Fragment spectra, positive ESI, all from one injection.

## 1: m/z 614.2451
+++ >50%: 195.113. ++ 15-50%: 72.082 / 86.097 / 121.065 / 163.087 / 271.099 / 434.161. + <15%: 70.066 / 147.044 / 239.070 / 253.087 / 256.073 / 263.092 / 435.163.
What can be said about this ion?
Composition C28H40NO14+; not identified further. This scan alone may not settle the call. Elutes at 9.8 min.

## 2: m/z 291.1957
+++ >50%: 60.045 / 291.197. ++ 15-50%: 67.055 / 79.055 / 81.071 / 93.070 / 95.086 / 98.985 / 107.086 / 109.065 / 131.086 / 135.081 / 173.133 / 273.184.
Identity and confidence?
By mass alone: 173.133 C13H17+, 135.081 C9H11O+, 109.065 C7H9O+, 107.086 C8H11+, 95.086 C7H11+, 93.070 C7H9+, 81.071 C6H9+, 79.055 C6H7+, 67.055 C5H7+. Elutes at 9.8 min.

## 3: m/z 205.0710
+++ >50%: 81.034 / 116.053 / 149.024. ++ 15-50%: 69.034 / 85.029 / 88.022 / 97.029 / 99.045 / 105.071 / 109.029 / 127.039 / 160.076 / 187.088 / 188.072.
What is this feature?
Composition C8H13O6+; not identified further. Elutes at 9.9 min.

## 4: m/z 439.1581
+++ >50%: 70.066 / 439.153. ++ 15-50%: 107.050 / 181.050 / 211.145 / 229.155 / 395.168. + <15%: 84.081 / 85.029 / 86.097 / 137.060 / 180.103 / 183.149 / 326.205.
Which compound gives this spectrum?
By mass alone: 107.050 C7H7O+, 86.097 C5H12N+, 85.029 C4H5O2+, 84.081 C5H10N+. Commonly read as 86.097 (leucine or isoleucine immonium), 84.081 (lysine or pipecolate immonium), though other structures fit. Elutes at 9.8 min.

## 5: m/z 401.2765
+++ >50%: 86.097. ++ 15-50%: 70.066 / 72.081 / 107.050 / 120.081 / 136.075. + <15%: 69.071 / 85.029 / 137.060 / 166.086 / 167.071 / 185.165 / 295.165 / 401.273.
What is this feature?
By mass alone: 120.081 C8H10N+, 107.050 C7H7O+, 86.097 C5H12N+, 85.029 C4H5O2+, 72.081 C4H10N+, 70.066 C4H8N+, 69.071 C5H9+. Commonly read as 120.081 (phenylalanine immonium), 86.097 (leucine or isoleucine immonium), 70.066 (proline immonium), though other structures fit. Formula candidates: C19H37N4O5+ 0.35. Elutes at 9.8 min.

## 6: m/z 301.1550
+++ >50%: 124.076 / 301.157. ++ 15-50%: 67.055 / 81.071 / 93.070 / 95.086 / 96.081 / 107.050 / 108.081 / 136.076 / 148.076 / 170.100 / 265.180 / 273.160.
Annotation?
Likely formula C17H20N2O3 ([M+H]+, ion C17H21N2O3+). This scan alone may not settle the call. Estimated probability 0.77. Elutes at 9.8 min.
Fragment ions: 301.157 = C17H21N2O3+ (precursor); 148.076 = C9H10NO+ loss of C8H11NO2; 136.076 = C8H10NO+ loss of C9H11NO2; 124.076 = C7H10NO+ loss of C10H11NO2; 108.081 = C7H10N+ loss of C10H11NO3; 107.050 = C7H7O+ loss of C10H14N2O2; 96.081 = C6H10N+; 95.086 = C7H11+; 93.070 = C7H9+; 81.071 = C6H9+; 67.055 = C5H7+

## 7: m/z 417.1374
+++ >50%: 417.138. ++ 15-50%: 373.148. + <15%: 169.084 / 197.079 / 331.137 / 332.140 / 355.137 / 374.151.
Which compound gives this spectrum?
Likely formula C16H26O11 ([M+Na]+, ion C16H26NaO11+). Elutes at 9.8 min.

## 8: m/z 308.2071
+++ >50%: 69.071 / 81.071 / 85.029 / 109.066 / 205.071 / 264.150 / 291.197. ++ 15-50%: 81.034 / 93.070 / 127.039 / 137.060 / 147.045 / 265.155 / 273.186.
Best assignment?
By mass alone: 93.070 C7H9+, 85.029 C4H5O2+, 81.071 C6H9+, 81.034 C5H5O+, 69.071 C5H9+. Elutes at 9.8 min.

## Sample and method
Organism or sample type: Cyrtopodium glutiniferum
Instrument: Q Exactive Plus
Preparation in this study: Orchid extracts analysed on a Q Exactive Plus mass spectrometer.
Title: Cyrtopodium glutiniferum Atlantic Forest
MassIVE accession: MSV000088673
